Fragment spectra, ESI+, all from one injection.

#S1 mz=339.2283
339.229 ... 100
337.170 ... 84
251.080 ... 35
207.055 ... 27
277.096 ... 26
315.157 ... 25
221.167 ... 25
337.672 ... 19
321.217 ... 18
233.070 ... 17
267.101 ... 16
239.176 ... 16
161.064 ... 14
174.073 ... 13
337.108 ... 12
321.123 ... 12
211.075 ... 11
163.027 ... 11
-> Tentative composition C18H31N2O4+. A better scan would help confirm this. Much of the strong signal is not assigned to this ion. Retention 3.4 min.

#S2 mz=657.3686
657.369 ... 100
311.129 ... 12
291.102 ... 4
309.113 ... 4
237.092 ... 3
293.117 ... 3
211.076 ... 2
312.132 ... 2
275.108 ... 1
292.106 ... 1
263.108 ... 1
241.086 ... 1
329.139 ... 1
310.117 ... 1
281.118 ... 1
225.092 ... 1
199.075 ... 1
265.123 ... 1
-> Tentatively HO-PEG14-OH, OCCOCCOCCOCCOCCOCCOCCOCCOCCOCCOCCOCCOCCOCCO (C28H58O15, [M+Na]+). Another ion of the same compound would help confirm this. Retention 3.4 min.
Peak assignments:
199.075 C13H11O2+
211.076 C14H11O2+
225.092 C15H13O2+
237.092 C16H13O2+
241.086 C15H13O3+
265.123 C18H17O2+
281.118 C18H17O3+
311.129 C19H19O4+
329.139 C19H21O5+
657.369 C28H58NaO15+ (precursor)

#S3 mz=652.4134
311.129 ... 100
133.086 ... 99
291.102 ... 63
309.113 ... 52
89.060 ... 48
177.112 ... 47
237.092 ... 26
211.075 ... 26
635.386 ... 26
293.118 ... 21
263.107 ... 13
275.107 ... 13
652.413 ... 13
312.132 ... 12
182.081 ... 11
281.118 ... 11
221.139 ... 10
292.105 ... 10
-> Tentatively HO-PEG14-OH, OCCOCCOCCOCCOCCOCCOCCOCCOCCOCCOCCOCCOCCOCCO (C28H58O15, [M+NH4]+). Retention 3.4 min.
Possible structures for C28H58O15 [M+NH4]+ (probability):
HO-PEG14-OH, OCCOCCOCCOCCOCCOCCOCCOCCOCCOCCOCCOCCOCCOCCO: 65%
something else: 35%
Peak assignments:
89.060 C4H9O2+
133.086 C6H13O3+
177.112 C8H17O4+
182.081 C9H12NO3+
211.075 C14H11O2+
221.139 C10H21O5+
237.092 C16H13O2+
263.107 C18H15O2+
275.107 C19H15O2+
281.118 C18H17O3+
291.102 C19H15O3+
293.118 C19H17O3+
309.113 C19H17O4+
311.129 C19H19O4+
635.386 C28H59O15+ (NH3 lost)
652.413 C28H62NO15+ (precursor)

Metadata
Source: Homo sapiens
Mass spectrometer: impact
Material: feces
Method: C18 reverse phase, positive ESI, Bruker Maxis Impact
Clinical group: healthy
Extract: methanol-water (1:1)
Dataset: SEED Grants - - Fecal
Tags: GNPS, SEED Grants, Metabolomics, Fecal
